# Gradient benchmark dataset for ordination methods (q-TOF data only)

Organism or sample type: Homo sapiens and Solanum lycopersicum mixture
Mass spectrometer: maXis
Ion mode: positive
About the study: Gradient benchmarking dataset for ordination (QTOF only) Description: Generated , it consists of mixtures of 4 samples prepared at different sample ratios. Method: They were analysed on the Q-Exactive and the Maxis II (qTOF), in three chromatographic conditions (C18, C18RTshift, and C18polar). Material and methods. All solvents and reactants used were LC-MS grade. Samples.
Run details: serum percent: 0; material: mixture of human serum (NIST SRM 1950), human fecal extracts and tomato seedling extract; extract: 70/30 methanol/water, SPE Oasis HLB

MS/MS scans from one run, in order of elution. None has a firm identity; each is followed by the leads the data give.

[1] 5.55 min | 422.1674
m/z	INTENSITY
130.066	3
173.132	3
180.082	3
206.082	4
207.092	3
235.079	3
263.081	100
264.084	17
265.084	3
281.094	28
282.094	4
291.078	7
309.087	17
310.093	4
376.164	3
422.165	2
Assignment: C23H24N3O5+; most likely C23H23N3O5 as [M+H]+. No structure assigned. Confidence 0.89.
Peaks: m/z 422.165 C23H24N3O5+ precursor | m/z 309.087 C17H13N2O4+ | m/z 263.081 C16H11N2O2+
Chance of each structure for C23H23N3O5 [M+H]+: CC(C)CC(NC(=O)c1cc2c([nH]c3ccccc32)c(-c2ccc(CO)o2)n1)C(=O)O (in silico), p=11% | CCC(C)C(NC(=O)c1cc2c([nH]c3ccccc32)c(-c2ccc(CO)o2)n1)C(=O)O (in silico), p=8% | not listed, p=81%

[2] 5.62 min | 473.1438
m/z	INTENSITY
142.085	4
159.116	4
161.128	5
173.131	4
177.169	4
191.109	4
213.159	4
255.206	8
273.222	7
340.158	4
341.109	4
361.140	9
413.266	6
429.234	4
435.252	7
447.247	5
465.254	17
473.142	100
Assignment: The ion is C22H27ClN2NaO6+. This ion alone may not settle the call.

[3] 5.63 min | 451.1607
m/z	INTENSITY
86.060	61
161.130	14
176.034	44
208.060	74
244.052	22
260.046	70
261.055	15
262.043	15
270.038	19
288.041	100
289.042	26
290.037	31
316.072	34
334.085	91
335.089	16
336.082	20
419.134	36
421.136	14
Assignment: [M+H]+ of C22H27ClN2O6; a weak lead is N-acetylamlodipine, CCOC(=O)C1=C(COCCNC(C)=O)NC(C)=C(C(=O)OC)C1c1ccccc1Cl or something close to it. Confidence 0.51.
Peaks: m/z 419.134 C21H24ClN2O5+ | m/z 334.085 C20H15ClN2O+• | m/z 316.072 C17H15ClNO3+ | m/z 288.041 C15H11ClNO3+ | m/z 261.055 C14H12ClNO2+• | m/z 260.046 C14H11ClNO2+ | m/z 244.052 C14H11ClNO+ | m/z 208.060 C10H10NO4+ | m/z 176.034 C9H6NO3+ | m/z 86.060 C4H8NO+
Chance of each structure for C22H27ClN2O6 [M+H]+: N-acetylamlodipine, CCOC(=O)C1=C(COCCNC(C)=O)NC(C)=C(C(=O)OC)C1c1ccccc1Cl, p=44% | not listed, p=56%

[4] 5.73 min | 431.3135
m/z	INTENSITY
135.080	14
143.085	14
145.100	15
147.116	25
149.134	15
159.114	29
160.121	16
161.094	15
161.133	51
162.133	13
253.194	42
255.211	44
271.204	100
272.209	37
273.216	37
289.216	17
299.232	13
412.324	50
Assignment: The ion is C27H43O4+. A better scan would help confirm this. Confidence 0.97.
Peaks: m/z 289.216 C19H29O2+ | m/z 271.204 C19H27O+ | m/z 255.211 C19H27+ | m/z 253.194 C19H25+ | m/z 161.133 C12H17+ | m/z 147.116 C11H15+ | m/z 143.085 C11H11+ | m/z 135.080 C9H11O+

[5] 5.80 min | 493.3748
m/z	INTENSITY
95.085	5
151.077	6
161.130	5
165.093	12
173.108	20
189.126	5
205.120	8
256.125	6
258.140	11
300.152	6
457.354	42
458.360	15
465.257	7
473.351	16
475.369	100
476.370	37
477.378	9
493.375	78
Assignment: Tentative composition C32H49N2O2+. Confidence 0.56.
Peaks: m/z 493.375 C32H49N2O2+ precursor | m/z 475.369 C32H47N2O+ | m/z 258.140 C20H18+• | m/z 189.126 C13H17O+ | m/z 173.108 C11H13N2+ | m/z 95.085 C7H11+

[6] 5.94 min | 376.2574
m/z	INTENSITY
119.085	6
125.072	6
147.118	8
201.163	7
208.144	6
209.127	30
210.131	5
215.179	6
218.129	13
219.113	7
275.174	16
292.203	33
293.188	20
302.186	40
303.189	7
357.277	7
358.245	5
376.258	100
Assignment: [M+H]+ of C21H33N3O3; a weak lead is CC(C)(C)C(=O)Nc1cc(NC(=O)C(C)(C)C)cc(NC(=O)C(C)(C)C)c1 or something close to it. Confidence 0.52.
Peaks: m/z 376.258 C21H34N3O3+ precursor | m/z 302.186 C17H24N3O2+ | m/z 293.188 C19H23N3+• | m/z 292.203 C18H28O3+• | m/z 275.174 C16H23N2O2+ | m/z 219.113 C12H15N2O2+ | m/z 218.129 C14H18O2+• | m/z 215.179 C16H23+ | m/z 209.127 C11H17N2O2+ | m/z 208.144 C11H18N3O+ | m/z 201.163 C15H21+ | m/z 119.085 C9H11+
Chance of each structure for C21H33N3O3 [M+H]+: CC(C)(C)C(=O)Nc1cc(NC(=O)C(C)(C)C)cc(NC(=O)C(C)(C)C)c1, p=39% | not listed, p=61%

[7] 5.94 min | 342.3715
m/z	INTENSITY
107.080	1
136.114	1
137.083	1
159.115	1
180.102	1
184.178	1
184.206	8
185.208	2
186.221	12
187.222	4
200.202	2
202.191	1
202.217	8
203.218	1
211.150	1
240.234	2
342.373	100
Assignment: C22H48NO+; most likely C22H48NO as [M]+. No structure assigned. A better scan would help confirm this. Confidence 0.88.
Peaks: m/z 342.373 C22H48NO+ precursor | m/z 202.217 C12H28NO+ | m/z 186.221 C12H28N+ | m/z 184.206 C12H26N+
Chance of each structure for C22H48NO [M]+: CCCCCCCCCC[N+](C)(C)CCCCCCCCCCO (in silico), p=16% | decyl-(2-hydroxydecyl)-dimethylazanium, CCCCCCCCCC[N+](C)(C)CC(O)CCCCCCCC, p=5% | not listed, p=79%

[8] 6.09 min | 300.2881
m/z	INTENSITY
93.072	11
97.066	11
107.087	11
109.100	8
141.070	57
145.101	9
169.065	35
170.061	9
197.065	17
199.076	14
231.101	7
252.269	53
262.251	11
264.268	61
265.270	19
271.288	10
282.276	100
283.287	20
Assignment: The ion is C18H38NO2+.

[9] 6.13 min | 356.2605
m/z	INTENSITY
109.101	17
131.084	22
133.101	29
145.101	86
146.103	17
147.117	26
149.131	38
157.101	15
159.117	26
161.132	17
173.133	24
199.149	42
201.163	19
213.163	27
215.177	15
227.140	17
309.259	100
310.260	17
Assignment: Small ions: 173.133 C13H17+, 145.101 C11H13+, 133.101 C10H13+, 109.101 C8H13+. No formula scored well. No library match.

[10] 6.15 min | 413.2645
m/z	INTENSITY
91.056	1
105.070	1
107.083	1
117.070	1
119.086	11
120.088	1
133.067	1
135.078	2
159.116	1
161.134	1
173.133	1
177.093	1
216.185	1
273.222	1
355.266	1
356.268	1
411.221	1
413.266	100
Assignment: C24H38NaO4+; most likely C24H38O4 as [M+Na]+. No structure assigned. A better scan would help confirm this. Confidence 0.74.
Peaks: m/z 413.266 C24H38NaO4+ precursor | m/z 159.116 C12H15+ | m/z 135.078 C7H12NaO+ | m/z 119.086 C9H11+ | m/z 117.070 C9H9+ | m/z 105.070 C8H9+
Chance of each structure for C24H38O4 [M+Na]+: 3a,7k-chenodeoxy-cholic-acid, CC(CCC(=O)O)C1CCC2C3C(=O)CC4CC(O)CCC4(C)C3CCC12C, p=10% | Apocholic acid, CC(CCC(=O)O)C1CCC2=C3CCC4CC(O)CCC4(C)C3CC(O)C21C, p=6% | 12-Ketolithocholic acid, CC(CCC(=O)O)C1CCC2C3CCC4CC(O)CCC4(C)C3CC(=O)C12C, p=6% | 7alpha-hydroxy-3-oxo-5beta-cholan-24-oate, CC(CCC(=O)O)C1CCC2C3C(O)CC4CC(=O)CCC4(C)C3CCC12C, p=5% | not listed, p=73%

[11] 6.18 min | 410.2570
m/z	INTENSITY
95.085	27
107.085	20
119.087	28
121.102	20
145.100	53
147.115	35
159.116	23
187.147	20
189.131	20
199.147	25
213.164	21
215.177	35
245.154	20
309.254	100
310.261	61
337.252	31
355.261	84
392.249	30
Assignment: Small ions: 159.116 C12H15+, 145.100 C11H13+, 107.085 C8H11+, 95.085 C7H11+. No formula scored well. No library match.

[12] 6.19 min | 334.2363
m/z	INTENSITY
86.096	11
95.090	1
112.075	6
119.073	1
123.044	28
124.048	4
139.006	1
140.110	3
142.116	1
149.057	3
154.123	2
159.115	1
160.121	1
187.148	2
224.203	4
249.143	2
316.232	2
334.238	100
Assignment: The ion is C20H32NO3+. A better scan would help confirm this. Confidence 0.97.
Peaks: m/z 334.238 C20H32NO3+ precursor | m/z 187.148 C14H19+ | m/z 154.123 C9H16NO+ | m/z 123.044 C7H7O2+ | m/z 112.075 C6H10NO+ | m/z 86.096 C5H12N+

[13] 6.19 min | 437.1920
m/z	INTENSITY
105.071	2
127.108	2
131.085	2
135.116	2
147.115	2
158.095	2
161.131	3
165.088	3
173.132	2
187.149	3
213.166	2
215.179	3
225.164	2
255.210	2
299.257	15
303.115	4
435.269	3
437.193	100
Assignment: Tentative composition C24H30NaO6+.

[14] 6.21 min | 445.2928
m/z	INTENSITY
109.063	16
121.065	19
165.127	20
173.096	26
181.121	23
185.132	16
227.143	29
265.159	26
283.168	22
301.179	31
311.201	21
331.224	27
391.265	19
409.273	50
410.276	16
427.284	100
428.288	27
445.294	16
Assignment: C27H41O5+; most likely C27H40O5 as [M+H]+. No structure assigned. Confidence 0.88.
Peaks: m/z 445.294 C27H41O5+ precursor | m/z 427.284 C27H39O4+ | m/z 409.273 C27H37O3+ | m/z 301.179 C19H25O3+ | m/z 283.168 C19H23O2+ | m/z 227.143 C16H19O+ | m/z 185.132 C14H17+ | m/z 181.121 C11H17O2+ | m/z 173.096 C12H13O+ | m/z 165.127 C11H17O+ | m/z 121.065 C8H9O+
Chance of each structure for C27H40O5 [M+H]+: CC1CCC2(OC1)OC1CC3C4CCC5=CC(O)C(O)CC5(C)C4CC(=O)C3(C)C1C2C, p=10% | CC1CCC2(OC1)OC1CC3C4CCC5CC(=O)CCC5(C)C4CC(=O)C3(C)C1(O)C2C, p=5% | not listed, p=85%

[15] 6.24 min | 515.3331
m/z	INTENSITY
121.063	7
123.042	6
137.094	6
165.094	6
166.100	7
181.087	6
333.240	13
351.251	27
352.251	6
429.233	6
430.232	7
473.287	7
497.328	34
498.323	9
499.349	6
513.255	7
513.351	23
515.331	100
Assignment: Tentative composition C29H48NaO6+. A better scan would help confirm this.

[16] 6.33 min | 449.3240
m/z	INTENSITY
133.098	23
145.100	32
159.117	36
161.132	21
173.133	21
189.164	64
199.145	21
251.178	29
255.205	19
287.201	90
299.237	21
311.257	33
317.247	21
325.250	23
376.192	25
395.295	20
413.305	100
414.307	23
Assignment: C27H45O5+; most likely C27H44O5 as [M+H]+. No structure assigned. Confidence 0.81.
Peaks: m/z 413.305 C27H41O3+ | m/z 395.295 C27H39O2+ | m/z 317.247 C21H33O2+ | m/z 311.257 C19H35O3+ | m/z 299.237 C21H31O+ | m/z 287.201 C19H27O2+ | m/z 189.164 C14H21+ | m/z 161.132 C12H17+ | m/z 159.117 C12H15+ | m/z 145.100 C11H13+

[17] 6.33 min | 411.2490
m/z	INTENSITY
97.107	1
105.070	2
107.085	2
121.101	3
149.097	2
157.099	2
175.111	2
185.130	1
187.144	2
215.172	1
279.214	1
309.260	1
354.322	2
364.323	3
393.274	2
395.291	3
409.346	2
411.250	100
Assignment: Tentative composition C24H36NaO4+.

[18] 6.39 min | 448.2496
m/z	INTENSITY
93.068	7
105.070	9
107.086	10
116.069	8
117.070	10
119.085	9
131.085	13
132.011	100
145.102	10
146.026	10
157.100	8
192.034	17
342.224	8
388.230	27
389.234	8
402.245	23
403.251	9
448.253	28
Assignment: Mass differences fit CH2O2 to 402.245, C2H4O2 to 388.230. Small ions: 131.085 C10H11+, 119.085 C9H11+, 117.070 C9H9+, 107.086 C8H11+, 105.070 C8H9+. No formula scored well. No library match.

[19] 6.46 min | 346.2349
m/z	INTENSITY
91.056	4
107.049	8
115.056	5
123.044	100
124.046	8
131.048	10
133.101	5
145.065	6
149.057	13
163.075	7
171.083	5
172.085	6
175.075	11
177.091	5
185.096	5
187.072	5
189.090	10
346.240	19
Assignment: The ion is C21H32NO3+. A better scan would help confirm this. Confidence 0.91.
Peaks: m/z 346.240 C21H32NO3+ precursor | m/z 189.090 C12H13O2+ | m/z 185.096 C13H13O+ | m/z 177.091 C11H13O2+ | m/z 175.075 C11H11O2+ | m/z 163.075 C10H11O2+ | m/z 145.065 C10H9O+ | m/z 133.101 C10H13+ | m/z 131.048 C9H7O+ | m/z 123.044 C7H7O2+ | m/z 107.049 C7H7O+

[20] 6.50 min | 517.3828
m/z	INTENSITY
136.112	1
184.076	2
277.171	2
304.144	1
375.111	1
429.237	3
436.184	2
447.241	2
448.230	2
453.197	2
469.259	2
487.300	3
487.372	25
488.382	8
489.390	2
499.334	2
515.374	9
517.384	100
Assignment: Mass differences fit CH2O to 487.372. Small ions: 136.112 C9H14N+. No formula scored well. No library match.

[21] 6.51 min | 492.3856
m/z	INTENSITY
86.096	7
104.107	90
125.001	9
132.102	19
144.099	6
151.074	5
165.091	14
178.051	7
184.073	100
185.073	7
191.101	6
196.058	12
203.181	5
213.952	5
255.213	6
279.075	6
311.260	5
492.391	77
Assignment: Small ions: 132.102 C6H14NO2+, 104.107 C5H14NO+, 86.096 C5H12N+. No formula scored well. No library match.

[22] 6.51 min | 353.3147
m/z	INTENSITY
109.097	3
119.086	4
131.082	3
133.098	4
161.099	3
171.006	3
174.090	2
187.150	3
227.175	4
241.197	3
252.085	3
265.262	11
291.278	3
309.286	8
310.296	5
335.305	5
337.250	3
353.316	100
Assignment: Tentative composition C21H41N2O2+.

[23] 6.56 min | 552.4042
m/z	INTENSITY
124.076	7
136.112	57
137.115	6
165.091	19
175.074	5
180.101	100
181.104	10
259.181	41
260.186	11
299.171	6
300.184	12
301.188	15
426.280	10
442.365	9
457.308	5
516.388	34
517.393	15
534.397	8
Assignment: Small ions: 165.091 C10H13O2+, 136.112 C9H14N+, 124.076 C7H10NO+. No formula scored well. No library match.

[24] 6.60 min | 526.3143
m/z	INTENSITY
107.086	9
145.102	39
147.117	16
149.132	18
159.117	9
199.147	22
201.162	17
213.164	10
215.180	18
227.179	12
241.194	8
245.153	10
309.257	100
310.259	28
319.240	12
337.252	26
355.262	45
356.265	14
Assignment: Small ions: 159.117 C12H15+, 149.132 C11H17+, 147.117 C11H15+, 107.086 C8H11+. No formula scored well. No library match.

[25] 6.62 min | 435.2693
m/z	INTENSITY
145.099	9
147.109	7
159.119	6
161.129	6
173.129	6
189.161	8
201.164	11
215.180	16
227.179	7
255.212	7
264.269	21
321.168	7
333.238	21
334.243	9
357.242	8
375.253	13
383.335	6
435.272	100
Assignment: Tentative composition C23H40NaO6+. A better scan would help confirm this.
